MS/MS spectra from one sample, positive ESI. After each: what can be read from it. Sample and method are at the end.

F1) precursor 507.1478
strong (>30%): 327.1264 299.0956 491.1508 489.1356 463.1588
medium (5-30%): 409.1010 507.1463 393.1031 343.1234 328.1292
Formula candidates: C23H24N4NaO8+ (89% of fragment height). Mass differences fit H2O to 489.1356. RT 4.7 min.

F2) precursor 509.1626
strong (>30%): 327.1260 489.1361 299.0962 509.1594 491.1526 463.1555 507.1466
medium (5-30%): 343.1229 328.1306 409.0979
Mass differences fit H2O to 491.1526, CH2O2 to 463.1555. RT 4.7 min.

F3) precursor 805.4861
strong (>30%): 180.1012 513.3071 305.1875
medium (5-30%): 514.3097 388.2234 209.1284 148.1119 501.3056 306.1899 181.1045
Small ions: 148.1119 C10H14N+. RT 4.9 min.

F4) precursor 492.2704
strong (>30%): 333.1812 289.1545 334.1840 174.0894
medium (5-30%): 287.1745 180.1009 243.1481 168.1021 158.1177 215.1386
Not annotated. RT 4.9 min.

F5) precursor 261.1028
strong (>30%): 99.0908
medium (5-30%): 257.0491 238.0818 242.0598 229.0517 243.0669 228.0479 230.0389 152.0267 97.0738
Formula candidates: C17H13N2O+ (28% of fragment height). Small ions: 99.0908 C5H11N2+. RT 4.9 min.

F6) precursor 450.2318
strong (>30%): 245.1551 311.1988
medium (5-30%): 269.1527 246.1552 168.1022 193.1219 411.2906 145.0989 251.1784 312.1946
No confident match or formula. RT 4.9 min.

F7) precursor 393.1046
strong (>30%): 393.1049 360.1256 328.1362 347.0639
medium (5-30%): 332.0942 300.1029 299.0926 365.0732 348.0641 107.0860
Mass differences fit C2H4 to 365.0732. RT 5.0 min.

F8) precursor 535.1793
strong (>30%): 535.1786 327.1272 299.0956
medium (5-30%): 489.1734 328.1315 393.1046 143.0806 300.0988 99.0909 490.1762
Likely formula C23H30N6O5S2 ([M+H]+, ion C23H31N6O5S2+). RT 5.0 min.
Structure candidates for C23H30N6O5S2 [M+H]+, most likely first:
  CCCc1nc(C)c2c(=S)nc(-c3cc(S(=O)(=O)N4CCN(CC(=O)O)CC4)ccc3OCC)[nH]n12 (in silico) (16%)
  something else (84%)
Peak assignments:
  535.1786 precursor
  489.1734 C22H29N6O3S2+ (loss of CH2O2)
  143.0806 C6H11N2O2+
  99.0909 C5H11N2+

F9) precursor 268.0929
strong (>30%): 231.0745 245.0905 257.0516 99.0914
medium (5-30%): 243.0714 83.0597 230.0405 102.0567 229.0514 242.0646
Small ions: 99.0914 C5H11N2+, 83.0597 C4H7N2+. RT 5.0 min.

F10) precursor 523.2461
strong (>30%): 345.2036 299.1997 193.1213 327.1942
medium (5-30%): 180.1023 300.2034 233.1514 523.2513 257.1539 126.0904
Unassigned. RT 5.0 min.

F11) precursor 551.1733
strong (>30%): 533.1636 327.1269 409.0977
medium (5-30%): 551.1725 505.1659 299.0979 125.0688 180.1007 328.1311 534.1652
Formula candidates: C25H28N4NaO9+ (76% of fragment height). Mass differences fit CH2O2 to 505.1659. RT 5.4 min.

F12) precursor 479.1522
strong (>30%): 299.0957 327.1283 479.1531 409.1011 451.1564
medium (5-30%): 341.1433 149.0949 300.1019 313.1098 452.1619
Mass differences fit CO to 451.1564. RT 5.5 min.

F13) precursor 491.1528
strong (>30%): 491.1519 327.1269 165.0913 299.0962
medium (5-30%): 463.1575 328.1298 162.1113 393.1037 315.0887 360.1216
Mass differences fit CO to 463.1575. RT 5.7 min.

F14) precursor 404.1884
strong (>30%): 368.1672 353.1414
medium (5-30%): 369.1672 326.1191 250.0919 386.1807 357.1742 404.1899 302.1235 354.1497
Formula candidates: C16H31NNaO9+ (66% of fragment height). Top candidate: [M+Na]+ of C16H31NO9. If C16H31NNaO9+: assigned ions: 302.1235 C13H20NO7+, 250.0919 C9H16NO7+. Mass differences fit 2 H2O to 368.1672. RT 5.8 min.

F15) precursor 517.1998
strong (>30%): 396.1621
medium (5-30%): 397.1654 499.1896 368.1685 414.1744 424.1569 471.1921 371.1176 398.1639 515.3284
Mass differences fit H2O to 499.1896, CH2O2 to 471.1921. RT 6.1 min.

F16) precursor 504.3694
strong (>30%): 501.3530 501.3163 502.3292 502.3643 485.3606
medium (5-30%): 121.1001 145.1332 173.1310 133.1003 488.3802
Small ions: 173.1310 C13H17+, 145.1332 C7H17N2O+, 133.1003 C10H13+, 121.1001 C9H13+. RT 6.2 min.

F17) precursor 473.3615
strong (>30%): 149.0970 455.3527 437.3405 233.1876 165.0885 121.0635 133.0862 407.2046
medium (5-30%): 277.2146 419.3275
Composition C30H49O4+; not identified further. RT 6.6 min.

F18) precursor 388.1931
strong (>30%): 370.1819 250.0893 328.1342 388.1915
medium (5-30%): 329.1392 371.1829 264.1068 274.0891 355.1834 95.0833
Formula candidates: C16H31NNaO8+ (59% of fragment height). Top candidate: [M+Na]+ of C16H31NO8. If C16H31NNaO8+: fragment formulas: 370.1819 C16H29NNaO7+, 328.1342 C13H23NNaO7+, 274.0891 C9H17NNaO7+, 264.1068 C10H18NO7+, 250.0893 C7H17NNaO7+. Mass differences fit H2O to 370.1819. RT 6.7 min.

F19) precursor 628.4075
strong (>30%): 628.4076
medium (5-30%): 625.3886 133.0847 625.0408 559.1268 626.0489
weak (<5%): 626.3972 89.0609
Ion formula probably C30H62NO10S+. RT 8.2 min.

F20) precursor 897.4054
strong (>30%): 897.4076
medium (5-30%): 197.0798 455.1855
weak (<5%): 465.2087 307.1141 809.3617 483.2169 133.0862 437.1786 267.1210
Likely formula C42H66O19 ([M+Na]+, ion C42H66NaO19+). RT 8.4 min.
Structure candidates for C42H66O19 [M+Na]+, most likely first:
  CC(=O)OC1C(OC(=O)C(C)C)C(COC(=O)C(C)C)OC1(COC(=O)C(C)C)OC1OC(COC(=O)C(C)C)C(OC(=O)C(C)C)C(OC(=O)C(C)C)C1OC(=O)C(C)C (9%)
  CC(=O)OCC1OC(OC2OC(COC(=O)C(C)C)C(OC(=O)C(C)C)C(OC(=O)C(C)C)C2OC(=O)C(C)C)C(OC(=O)C(C)C)C(OC(=O)C(C)C)C1OC(=O)C(C)C (9%)
  CC(=O)OC1C(COC(=O)C(C)C)OC(OC2OC(COC(=O)C(C)C)C(OC(=O)C(C)C)C(OC(=O)C(C)C)C2OC(=O)C(C)C)C(OC(=O)C(C)C)C1OC(=O)C(C)C (8%)
  something else (74%)
Peak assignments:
  897.4076 precursor
  437.1786 C22H29O9+
  307.1141 C14H20NaO6+
  267.1210 C14H19O5+
  197.0798 C10H13O4+
  133.0862 C6H13O3+

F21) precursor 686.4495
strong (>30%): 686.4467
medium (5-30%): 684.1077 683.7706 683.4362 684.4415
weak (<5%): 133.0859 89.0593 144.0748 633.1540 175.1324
Ion formula probably C35H70KNO7P+. Another ion of the same compound would help confirm this. RT 8.8 min.

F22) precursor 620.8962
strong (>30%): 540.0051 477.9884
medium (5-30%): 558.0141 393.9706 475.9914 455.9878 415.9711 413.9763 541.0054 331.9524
Likely inorganic or metal-containing ion. RT 9.0 min.

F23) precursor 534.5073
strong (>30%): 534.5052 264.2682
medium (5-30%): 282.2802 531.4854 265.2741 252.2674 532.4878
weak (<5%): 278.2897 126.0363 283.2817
Formula candidates: C35H68NS+ (59% of fragment height). RT 10.6 min.

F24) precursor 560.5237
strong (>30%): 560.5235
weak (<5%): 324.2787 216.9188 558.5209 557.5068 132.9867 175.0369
Likely inorganic or metal-containing ion. RT 10.9 min.

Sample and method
Sample origin: Homo sapiens
Acquired on: maXis
Preparation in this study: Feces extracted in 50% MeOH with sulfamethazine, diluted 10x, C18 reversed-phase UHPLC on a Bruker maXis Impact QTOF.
Sample: clinical group: HIV infection with opioid and methamphetamine addiction; treatment: no buffer; extract: 50% methanol; method: C18 RP-UHPLC, Bruker maXis Impact; material: feces
Study: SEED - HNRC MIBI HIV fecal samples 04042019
Keywords: CMI, SEED, HIV, fecal, Human
